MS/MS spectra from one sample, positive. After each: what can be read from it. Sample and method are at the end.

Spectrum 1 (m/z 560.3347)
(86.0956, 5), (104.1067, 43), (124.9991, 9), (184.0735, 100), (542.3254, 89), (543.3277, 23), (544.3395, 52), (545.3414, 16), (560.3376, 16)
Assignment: Likely the lipid LPC 20:4;O (C28H50NO8P, [M+H]+). tR 6.0 min.

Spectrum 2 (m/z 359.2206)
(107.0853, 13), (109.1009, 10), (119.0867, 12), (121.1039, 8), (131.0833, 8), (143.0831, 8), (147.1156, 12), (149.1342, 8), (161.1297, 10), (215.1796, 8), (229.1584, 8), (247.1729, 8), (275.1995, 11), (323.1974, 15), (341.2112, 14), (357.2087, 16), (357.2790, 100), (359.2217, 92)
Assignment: Fragments with one fitting formula: 109.1009 C8H13+, 107.0853 C8H11+. tR 6.0 min.

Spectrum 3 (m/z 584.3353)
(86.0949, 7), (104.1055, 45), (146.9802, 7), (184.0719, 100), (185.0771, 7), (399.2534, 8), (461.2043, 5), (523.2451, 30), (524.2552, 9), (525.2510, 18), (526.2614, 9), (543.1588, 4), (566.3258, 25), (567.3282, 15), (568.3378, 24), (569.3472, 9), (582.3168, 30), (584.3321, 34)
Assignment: Ion formula C30H51NO8P+; adduct and structure open. This scan alone may not settle the call. tR 6.0 min.

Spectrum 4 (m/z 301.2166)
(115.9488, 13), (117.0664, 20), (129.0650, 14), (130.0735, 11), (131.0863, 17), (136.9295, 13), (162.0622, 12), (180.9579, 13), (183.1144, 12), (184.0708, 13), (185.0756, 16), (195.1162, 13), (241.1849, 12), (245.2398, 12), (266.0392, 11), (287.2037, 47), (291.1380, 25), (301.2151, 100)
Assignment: Ion formula probably C20H29O2+. This scan alone may not settle the call. Some main peaks are unassigned, so the spectrum may be mixed. tR 6.0 min.

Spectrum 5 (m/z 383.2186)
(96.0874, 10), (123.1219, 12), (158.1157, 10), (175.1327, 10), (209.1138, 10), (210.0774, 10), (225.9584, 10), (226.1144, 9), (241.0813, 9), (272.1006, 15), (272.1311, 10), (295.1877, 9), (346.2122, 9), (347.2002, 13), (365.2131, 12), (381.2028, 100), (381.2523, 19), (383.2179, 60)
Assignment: Ion formula probably C22H32NaO4+. This scan alone may not settle the call. tR 6.0 min.

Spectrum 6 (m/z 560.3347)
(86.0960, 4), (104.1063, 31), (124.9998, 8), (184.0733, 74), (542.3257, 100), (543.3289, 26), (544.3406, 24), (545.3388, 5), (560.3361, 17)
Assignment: Ion formula C28H51NO8P+; adduct and structure open. tR 6.0 min.

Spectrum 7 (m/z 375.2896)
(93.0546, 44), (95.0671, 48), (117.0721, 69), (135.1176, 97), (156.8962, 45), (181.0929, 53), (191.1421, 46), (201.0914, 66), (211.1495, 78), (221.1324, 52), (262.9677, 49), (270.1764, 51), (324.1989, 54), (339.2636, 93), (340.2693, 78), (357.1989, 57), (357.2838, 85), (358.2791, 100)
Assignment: Ion formula probably C24H39O3+. Some main peaks are unassigned, so the spectrum may be mixed. tR 6.0 min.

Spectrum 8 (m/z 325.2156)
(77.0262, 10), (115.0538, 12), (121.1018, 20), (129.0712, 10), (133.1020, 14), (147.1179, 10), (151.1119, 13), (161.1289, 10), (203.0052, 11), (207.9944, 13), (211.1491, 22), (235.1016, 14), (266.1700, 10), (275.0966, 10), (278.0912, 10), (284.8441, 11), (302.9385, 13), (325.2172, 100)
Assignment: Ion formula probably C22H29O2+. This scan alone may not settle the call. tR 6.0 min.

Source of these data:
Source: Homo sapiens
MS platform: maXis 4G
Preparation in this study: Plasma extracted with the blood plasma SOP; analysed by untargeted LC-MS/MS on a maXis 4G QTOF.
Clinical group: healthy
Material: blood plasma
Data set: Nobel twin study blood plasma
Tags: blood, serum, twins, NAFLD, Cirrhosis
